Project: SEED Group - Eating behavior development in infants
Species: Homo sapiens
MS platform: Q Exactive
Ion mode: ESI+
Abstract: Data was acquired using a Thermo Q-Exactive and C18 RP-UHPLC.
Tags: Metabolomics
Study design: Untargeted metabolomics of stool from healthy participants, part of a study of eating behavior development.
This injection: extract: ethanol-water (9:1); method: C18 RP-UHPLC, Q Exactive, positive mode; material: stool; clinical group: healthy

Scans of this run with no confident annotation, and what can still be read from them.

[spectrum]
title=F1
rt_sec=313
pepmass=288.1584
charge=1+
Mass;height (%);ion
69.0701;4;C5H9+
84.0808;15;C5H10N+
86.0964;78;C5H12N+
87.0996;2;
103.0540;2;
112.0755;20;C6H10NO+ loss of C11H12O2
131.0490;15;C9H7O+ loss of C8H15NO2
135.0439;11;C8H7O2+ loss of C9H15NO
161.0597;17;C10H9O2+ loss of C7H13NO
201.0542;2;
202.0578;5;
288.1587;100;C17H22NO3+ precursor
Tentatively Piperanine, O=C(C=CCCc1ccc2c(c1)OCO2)N1CCCCC1 or a related isomer (C17H21NO3, [M+H]+). Likely class: Benzodioxoles.

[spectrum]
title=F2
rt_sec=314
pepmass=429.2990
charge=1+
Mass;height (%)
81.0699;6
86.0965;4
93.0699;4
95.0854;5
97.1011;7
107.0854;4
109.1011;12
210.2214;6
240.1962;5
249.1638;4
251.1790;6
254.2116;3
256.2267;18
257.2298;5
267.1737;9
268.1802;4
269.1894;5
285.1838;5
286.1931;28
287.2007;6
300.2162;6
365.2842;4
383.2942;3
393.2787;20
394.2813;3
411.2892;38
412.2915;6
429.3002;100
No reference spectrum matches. No confident formula. Precursor loses H2O to 411.2892, 2 H2O to 393.2787, CH2O2 + H2O to 365.2842. Fragments with one fitting formula: 109.1011 C8H13+, 107.0854 C8H11+, 97.1011 C7H13+, 95.0854 C7H11+, 93.0699 C7H9+, 86.0965 C5H12N+, 81.0699 C6H9+.

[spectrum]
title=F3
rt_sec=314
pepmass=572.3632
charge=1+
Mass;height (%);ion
57.0702;3;
87.0440;2;
89.0596;5;C4H9O2+
103.0388;11;C4H7O3+
133.0858;3;
171.1378;100;C10H19O2+
172.1411;4;
201.0543;8;C12H9O3+
202.0578;2;
286.1430;11;C17H20NO3+
287.1462;4;
[M+NH4]+ of C26H50O12; best candidate, uncertain: CCCCCCCC(=O)OCCOCCOCCOCCOCCOCCOCCOCCOCC(=O)O. Likely class: Carboxylic acids and derivatives.
Ranked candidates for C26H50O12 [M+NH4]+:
  CCCCCCCC(=O)OCCOCCOCCOCCOCCOCCOCCOCCOCC(=O)O: 0.52
  not listed: 0.48

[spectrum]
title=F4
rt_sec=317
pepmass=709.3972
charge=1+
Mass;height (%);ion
83.0857;2;C6H11+
87.0439;6;C4H7O2+
89.0596;11;C4H9O2+
91.0545;2;C7H7+
95.0855;5;C7H11+
105.0698;2;C8H9+
107.0490;2;C7H7O+
109.1008;2;C8H13+
117.0694;2;C9H9+
121.1014;2;C9H13+
133.0855;3;C6H13O3+
133.1010;2;C10H13+
155.0699;2;C8H11O3+
171.1379;2;C10H19O2+
259.1689;11;C17H23O2+
260.1723;3;
275.1094;5;C10H20NaO7+
305.1571;2;C12H26NaO7+
319.1366;4;C12H24NaO8+
357.2782;3;C24H37O2+
358.2789;2;
363.1635;7;
381.1729;5;C14H30NaO10+
393.2099;2;
401.2113;2;
407.1906;4;
411.2498;5;
709.3978;100;C32H62NaO15+ precursor
Ion formula probably C32H62NaO15+. This ion alone may not settle the call.

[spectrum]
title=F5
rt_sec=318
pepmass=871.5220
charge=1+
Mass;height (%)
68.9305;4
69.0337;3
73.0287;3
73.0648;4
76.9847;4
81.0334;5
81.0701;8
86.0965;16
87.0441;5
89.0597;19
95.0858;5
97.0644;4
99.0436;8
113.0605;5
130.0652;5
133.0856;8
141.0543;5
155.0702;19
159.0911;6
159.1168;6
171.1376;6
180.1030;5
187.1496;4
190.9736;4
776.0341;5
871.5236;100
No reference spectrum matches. No confident formula. Fragments with one fitting formula: 159.1168 C12H15+, 159.0911 C10H11N2+, 155.0702 C8H11O3+, 130.0652 C9H8N+, 113.0605 C6H9O2+, 95.0858 C7H11+, 89.0597 C4H9O2+, 87.0441 C4H7O2+, 86.0965 C5H12N+, 81.0701 C6H9+, 81.0334 C5H5O+, 73.0648 C4H9O+, 73.0287 C3H5O2+, 69.0337 C4H5O+. Possible markers: 159.0911 (tryptophan immonium), 130.0652 (indole methylene), 89.0597 (polyethylene glycol unit).

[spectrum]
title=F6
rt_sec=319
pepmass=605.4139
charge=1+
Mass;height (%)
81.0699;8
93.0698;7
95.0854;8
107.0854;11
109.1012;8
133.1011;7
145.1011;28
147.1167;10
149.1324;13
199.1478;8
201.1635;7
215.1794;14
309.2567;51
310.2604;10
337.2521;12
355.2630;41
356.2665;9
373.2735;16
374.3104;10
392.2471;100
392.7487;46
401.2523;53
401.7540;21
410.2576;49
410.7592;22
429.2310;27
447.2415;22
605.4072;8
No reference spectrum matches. No confident formula. Fragments with one fitting formula: 149.1324 C11H17+, 147.1167 C11H15+, 145.1011 C11H13+, 133.1011 C10H13+, 109.1012 C8H13+, 107.0854 C8H11+, 95.0854 C7H11+, 93.0698 C7H9+, 81.0699 C6H9+.

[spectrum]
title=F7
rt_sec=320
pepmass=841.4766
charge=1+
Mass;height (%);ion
81.0701;37;C6H9+
89.0599;9;C4H9O2+
93.0698;9;C7H9+
95.0854;13;C7H11+
99.0803;84;C6H11O+
105.0696;9;C8H9+
107.0855;10;C8H11+
109.1012;11;C8H13+
121.1012;11;C9H13+
145.1013;34;C11H13+
149.1322;12;C11H17+
153.0406;12;
159.1165;8;C12H15+
161.1323;11;C12H17+
199.1479;9;C15H19+
213.1641;11;C16H21+
215.1794;10;C16H23+
245.1547;8;C16H21O2+
259.1690;9;C17H23O2+
309.2569;98;C23H33+
310.2603;10;
337.2525;36;C24H33O+
355.2632;100;C24H35O2+
356.2657;12;
373.2740;66;C24H37O3+
374.2780;9;
391.2836;53;
450.3167;12;
Ion C38H74NaO18+, likely [M+Na]+ of C38H74O18; structure open. This ion alone may not settle the call.

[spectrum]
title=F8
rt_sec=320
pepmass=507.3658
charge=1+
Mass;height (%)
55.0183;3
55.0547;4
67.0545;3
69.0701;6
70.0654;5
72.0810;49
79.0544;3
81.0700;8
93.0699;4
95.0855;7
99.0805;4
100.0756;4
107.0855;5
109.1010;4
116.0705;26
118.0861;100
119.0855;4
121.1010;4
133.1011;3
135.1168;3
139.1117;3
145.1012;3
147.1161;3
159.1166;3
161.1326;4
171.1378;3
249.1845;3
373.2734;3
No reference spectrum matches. No confident formula. Fragments with one fitting formula: 118.0861 C5H12NO2+, 116.0705 C5H10NO2+, 95.0855 C7H11+, 81.0700 C6H9+, 72.0810 C4H10N+, 69.0701 C5H9+.

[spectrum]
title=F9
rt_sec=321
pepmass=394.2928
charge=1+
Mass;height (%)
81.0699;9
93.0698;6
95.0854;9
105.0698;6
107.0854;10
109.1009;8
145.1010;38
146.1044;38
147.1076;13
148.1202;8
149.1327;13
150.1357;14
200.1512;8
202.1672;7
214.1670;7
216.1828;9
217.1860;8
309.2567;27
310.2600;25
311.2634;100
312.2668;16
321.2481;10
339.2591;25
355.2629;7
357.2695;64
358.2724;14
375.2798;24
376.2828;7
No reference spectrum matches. No confident formula. Fragments with one fitting formula: 149.1327 C11H17+, 145.1010 C11H13+, 109.1009 C8H13+, 107.0854 C8H11+, 105.0698 C8H9+, 95.0854 C7H11+, 93.0698 C7H9+, 81.0699 C6H9+.

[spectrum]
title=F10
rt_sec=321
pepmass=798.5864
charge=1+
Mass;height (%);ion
109.1010;2;
145.1010;16;C11H13+
147.1166;2;
149.1323;6;C11H17+
161.1322;2;
163.1480;2;
199.1478;4;
201.1634;3;
213.1636;2;
215.1792;6;C16H23+
227.1789;2;
245.1531;4;
255.1740;3;
309.2567;75;C23H33+
310.2601;6;
319.2413;6;C24H31+
327.2677;3;
337.2518;20;C24H33O+
355.2630;60;C24H35O2+
356.2660;5;
373.2735;90;C24H37O3+
374.2768;8;
391.2840;100;C24H39O4+
392.2873;9;
Likely 12-Ketolithocholic acid, CC(CCC(=O)O)C1CCC2C3CCC4CC(O)CCC4(C)C3CC(=O)C12C or a close isomer (C24H38O4, [2M+NH4]+). Likely class: Steroids and steroid derivatives. This ion alone may not settle the call.

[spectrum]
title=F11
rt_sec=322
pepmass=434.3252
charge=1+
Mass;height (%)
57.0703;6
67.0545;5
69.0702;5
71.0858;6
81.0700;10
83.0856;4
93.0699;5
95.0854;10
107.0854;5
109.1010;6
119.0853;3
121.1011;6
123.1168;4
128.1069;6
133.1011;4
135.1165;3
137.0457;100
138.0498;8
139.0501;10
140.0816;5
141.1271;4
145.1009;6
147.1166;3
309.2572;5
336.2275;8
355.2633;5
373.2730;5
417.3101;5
Ion formula probably C26H44NO4+. This scan alone may not settle the call.

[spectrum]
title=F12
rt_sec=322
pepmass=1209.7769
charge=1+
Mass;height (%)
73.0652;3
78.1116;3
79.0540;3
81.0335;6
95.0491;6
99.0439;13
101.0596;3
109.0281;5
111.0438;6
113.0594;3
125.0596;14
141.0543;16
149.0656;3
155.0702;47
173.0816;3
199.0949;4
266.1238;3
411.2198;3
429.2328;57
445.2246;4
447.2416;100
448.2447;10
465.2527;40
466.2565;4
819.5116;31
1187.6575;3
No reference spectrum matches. No confident formula. Fragments with one fitting formula: 155.0702 C8H11O3+, 125.0596 C7H9O2+, 95.0491 C6H7O+, 81.0335 C5H5O+.

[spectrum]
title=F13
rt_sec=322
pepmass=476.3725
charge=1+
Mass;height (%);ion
79.0543;9;C6H7+
81.0700;29;C6H9+
89.0597;15;
93.0698;14;C7H9+
95.0854;27;C7H11+
100.0756;11;C5H10NO+
101.0597;24;C5H9O2+
105.0698;15;C8H9+
107.0854;20;C8H11+
109.1011;19;C8H13+
117.0698;15;C9H9+
118.0862;25;C5H12NO2+
119.0853;18;C9H11+
121.1011;20;C9H13+
131.0854;15;C10H11+
133.1010;16;C10H13+
135.1167;18;C10H15+
145.1012;20;C11H13+
147.1167;10;C11H15+
149.1322;13;C11H17+
159.1168;37;C12H15+
161.1324;34;C12H17+
165.0909;10;C10H13O2+
177.1272;21;C12H17O+
201.1636;27;C15H21+
219.1741;13;C15H23O+
279.1952;14;C17H27O3+ loss of C12H23NO
476.3741;100;C29H50NO4+ precursor
Ion formula probably C29H50NO4+.

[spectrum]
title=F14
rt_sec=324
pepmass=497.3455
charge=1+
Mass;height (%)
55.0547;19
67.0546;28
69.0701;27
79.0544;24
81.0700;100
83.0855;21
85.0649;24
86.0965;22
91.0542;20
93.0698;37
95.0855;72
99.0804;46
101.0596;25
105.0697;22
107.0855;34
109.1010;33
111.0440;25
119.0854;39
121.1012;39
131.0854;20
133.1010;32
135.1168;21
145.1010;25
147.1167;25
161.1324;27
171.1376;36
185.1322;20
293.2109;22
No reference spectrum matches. No confident formula. Fragments with one fitting formula: 161.1324 C12H17+, 147.1167 C11H15+, 145.1010 C11H13+, 135.1168 C10H15+, 133.1010 C10H13+, 131.0854 C10H11+, 121.1012 C9H13+, 119.0854 C9H11+, 111.0440 C6H7O2+, 109.1010 C8H13+, 107.0855 C8H11+, 105.0697 C8H9+, 101.0596 C5H9O2+, 99.0804 C6H11O+, 95.0855 C7H11+, 93.0698 C7H9+, 91.0542 C7H7+, 86.0965 C5H12N+, 85.0649 C5H9O+, 83.0855 C6H11+, 81.0700 C6H9+, 79.0544 C6H7+, 69.0701 C5H9+, 67.0546 C5H7+, 55.0547 C4H7+. Possible markers: 91.0542 (benzyl or tropylium), 86.0965 (leucine or isoleucine immonium).

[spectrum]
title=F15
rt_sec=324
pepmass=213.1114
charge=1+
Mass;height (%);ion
67.0545;15;C5H7+ loss of C6H10O4
73.0650;83;C4H9O+ loss of C7H8O3
79.0543;6;C6H7+ loss of C5H10O4
81.0336;13;C5H5O+ loss of C6H12O3
81.0700;14;C6H9+ loss of C5H8O4
83.0492;5;C5H7O+ loss of C6H10O3
83.0854;5;C6H11+ loss of C5H6O4
85.0649;5;C5H9O+ loss of C6H8O3
93.0698;15;C7H9+ loss of C4H8O4
95.0489;7;C6H7O+ loss of C5H10O3
95.0853;6;C7H11+ loss of C4H6O4
97.0647;20;C6H9O+ loss of C5H8O3
107.0854;8;C8H11+ loss of C3H6O4
109.0283;24;C6H5O2+ loss of C5H12O2
111.0438;5;C6H7O2+ loss of C5H10O2
113.0596;6;C6H9O2+ loss of C5H8O2
121.1011;5;C9H13+ loss of C2H4O4
124.0518;14;C7H8O2+•
125.0596;10;C7H9O2+ loss of C4H8O2
126.0546;5;
139.0388;51;C7H7O3+ loss of C4H10O
140.0472;7;
141.0545;100;C7H9O3+ loss of C4H8O
149.1324;11;
157.1008;7;
159.1169;6;
171.1170;5;
213.1116;73;C11H17O4+ precursor
Ion C11H17O4+, likely [M+H]+ of C11H16O4; structure open.

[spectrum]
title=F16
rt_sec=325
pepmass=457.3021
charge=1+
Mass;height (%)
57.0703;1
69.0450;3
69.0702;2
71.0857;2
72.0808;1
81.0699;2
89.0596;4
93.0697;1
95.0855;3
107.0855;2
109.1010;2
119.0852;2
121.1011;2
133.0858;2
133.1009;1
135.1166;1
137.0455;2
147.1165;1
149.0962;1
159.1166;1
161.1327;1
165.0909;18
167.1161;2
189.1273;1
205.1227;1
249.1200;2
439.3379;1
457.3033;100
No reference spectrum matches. Candidate ion formulas, none certain: C22H41N4O6+ 0.11. Fragments with one fitting formula: 161.1327 C12H17+, 159.1166 C12H15+, 149.0962 C10H13O+, 147.1165 C11H15+, 135.1166 C10H15+, 133.1009 C10H13+, 121.1011 C9H13+, 119.0852 C9H11+, 109.1010 C8H13+, 107.0855 C8H11+, 95.0855 C7H11+, 93.0697 C7H9+, 89.0596 C4H9O2+, 81.0699 C6H9+, 72.0808 C4H10N+, 71.0857 C5H11+, 69.0702 C5H9+, 69.0450 C3H5N2+, 57.0703 C4H9+. Possible markers: 89.0596 (polyethylene glycol unit).

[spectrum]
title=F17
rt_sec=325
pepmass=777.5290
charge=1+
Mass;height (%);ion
119.0854;2;
133.1009;2;
145.1011;10;C11H13+
147.1168;30;C11H15+
159.1167;2;
161.1325;4;C12H17+
165.1273;5;C11H17O+
197.1324;2;
199.1481;4;C15H19+
211.1478;4;
213.1634;4;C16H21+
229.1591;2;
243.1373;2;
307.2411;9;C23H31+
325.2521;70;C23H33O+
326.2560;7;
335.2365;9;C24H31O+
353.2476;22;C24H33O2+
354.2509;2;
371.2581;100;C24H35O3+
372.2613;12;
389.2686;11;C24H37O4+
Ion formula probably C48H73O8+.

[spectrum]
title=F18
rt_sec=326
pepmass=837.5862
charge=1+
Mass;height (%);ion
97.1011;13;C7H13+
109.1013;5;C8H13+
125.0961;4;C8H13O+
143.0855;4;
143.1065;7;C8H15O2+
145.1011;10;C11H13+
147.1166;13;C11H15+
157.1011;5;C12H13+
159.1165;5;C12H15+
197.1323;7;C15H17+
211.1481;5;C16H19+
213.1635;8;C16H21+
225.1633;4;C17H21+
233.1528;4;C15H21O2+
253.1947;14;C19H25+
279.2095;4;C21H27+
325.2519;34;C23H33O+
335.2362;4;C24H31O+
353.2477;11;C24H33O2+
371.2579;52;C24H35O3+
372.2614;5;
377.2835;7;C27H37O+
389.2683;7;C24H37O4+
395.2942;81;C27H39O2+
396.2977;10;
413.3047;100;C27H41O3+
414.3082;11;
431.3156;18;C27H43O4+
Ion formula probably C51H81O9+.

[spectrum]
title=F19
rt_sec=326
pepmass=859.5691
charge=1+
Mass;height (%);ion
411.2502;34;C24H36NaO4+
412.2538;4;
471.3078;100;
472.3112;12;
Ion formula probably C51H80NaO9+. This ion alone may not settle the call.
